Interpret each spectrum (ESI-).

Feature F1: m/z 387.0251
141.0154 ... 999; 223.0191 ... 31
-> Reads as salt cluster ion (C10H15O10Na4-). (p = 0.79). RT = 715 s Collision energy 30.

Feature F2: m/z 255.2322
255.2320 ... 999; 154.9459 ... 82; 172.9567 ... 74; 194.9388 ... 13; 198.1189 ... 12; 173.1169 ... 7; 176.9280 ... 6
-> Best ion formula, uncertain: C16H31O2-. RT = 715 s Collision energy 30.

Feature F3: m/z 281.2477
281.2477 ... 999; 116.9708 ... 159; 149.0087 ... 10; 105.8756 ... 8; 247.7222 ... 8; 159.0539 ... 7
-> Best ion formula, uncertain: C18H33O2-. RT = 716 s Collision energy 30.

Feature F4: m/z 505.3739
445.3522 ... 999 <C25H49O6- loss of C2H4O2>; 331.2660 ... 104; 498.4966 ... 59; 236.1906 ... 56; 85.9170 ... 52; 201.2015 ... 40
-> Best ion formula, uncertain: C27H53O8-. (p = 0.72). RT = 716 s Collision energy 30.

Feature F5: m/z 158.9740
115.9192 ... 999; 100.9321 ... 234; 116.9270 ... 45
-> Reads as inorganic or metal-containing ion. (p = 0.80). RT = 716 s Collision energy 30.

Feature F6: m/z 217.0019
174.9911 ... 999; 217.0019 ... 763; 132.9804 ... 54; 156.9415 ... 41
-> Neutral losses: C2H2O to 174.9911. Ranked ion formulas (unconfirmed): C7H6ClN2O4- (81% of fragment height). RT = 716 s Collision energy 30.

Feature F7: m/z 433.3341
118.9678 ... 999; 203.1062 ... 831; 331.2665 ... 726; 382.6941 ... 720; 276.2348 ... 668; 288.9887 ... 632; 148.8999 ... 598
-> Best ion formula, uncertain: C27H45O4-. A better scan would help confirm this. Much of the strong signal is not assigned to this ion. RT = 716 s Collision energy 30.

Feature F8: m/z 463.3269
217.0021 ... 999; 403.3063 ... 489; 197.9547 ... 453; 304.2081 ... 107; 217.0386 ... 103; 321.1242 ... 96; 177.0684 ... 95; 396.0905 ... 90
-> Best ion formula, uncertain: C24H47O8-. A better scan would help confirm this. Much of the strong signal is not assigned to this ion. RT = 717 s Collision energy 30.

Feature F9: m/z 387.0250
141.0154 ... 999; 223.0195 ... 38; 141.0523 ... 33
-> Reads as salt cluster ion (C10H15O10Na4-). (p = 0.79). RT = 717 s Collision energy 30.

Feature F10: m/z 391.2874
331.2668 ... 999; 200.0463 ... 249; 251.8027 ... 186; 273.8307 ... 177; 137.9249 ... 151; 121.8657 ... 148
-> Neutral losses: C2H4O2 to 331.2668. Ranked ion formulas (unconfirmed): C21H43O4S- (48% of fragment height). RT = 718 s Collision energy 30.

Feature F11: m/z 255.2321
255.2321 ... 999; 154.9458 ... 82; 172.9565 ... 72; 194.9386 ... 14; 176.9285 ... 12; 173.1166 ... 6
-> Best ion formula, uncertain: C16H31O2-. RT = 718 s Collision energy 30.

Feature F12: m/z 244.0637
184.0423 ... 999 <C8H10NO2S- loss of C2H4O2>; 166.0317 ... 101 <C8H8NOS- loss of C2H6O3>
-> Composition C10H14NO4S-; not identified further. A better scan would help confirm this. (p = 0.93). RT = 718 s Collision energy 30.

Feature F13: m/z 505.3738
445.3528 ... 999 <C25H49O6- loss of C2H4O2>; 331.2657 ... 171; 199.0536 ... 126; 345.0318 ... 36
-> Best ion formula, uncertain: C27H53O8-. (p = 0.90). RT = 718 s Collision energy 30.

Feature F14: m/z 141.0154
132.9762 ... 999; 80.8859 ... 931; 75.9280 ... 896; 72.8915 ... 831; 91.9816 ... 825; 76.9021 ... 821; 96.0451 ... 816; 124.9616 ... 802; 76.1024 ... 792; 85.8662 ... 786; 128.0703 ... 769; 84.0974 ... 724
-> Reads as inorganic or metal-containing ion. (p = 0.65). RT = 718 s Collision energy 30.

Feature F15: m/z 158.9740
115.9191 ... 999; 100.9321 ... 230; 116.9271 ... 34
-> Reads as inorganic or metal-containing ion. (p = 0.80). RT = 719 s Collision energy 30.

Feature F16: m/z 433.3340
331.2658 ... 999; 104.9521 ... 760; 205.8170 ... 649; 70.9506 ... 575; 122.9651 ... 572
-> Best ion formula, uncertain: C27H45O4-. A better scan would help confirm this. Much of the strong signal is not assigned to this ion. RT = 719 s Collision energy 30.

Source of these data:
Organism or sample type: Homo sapiens
MS platform: Thermo Q Exactive Plus Orbitrap
Sample metadata: time: time point 8; method: CSH, negative mode; material: jejunum lumen supernatant; factor: Time point 8
Dataset: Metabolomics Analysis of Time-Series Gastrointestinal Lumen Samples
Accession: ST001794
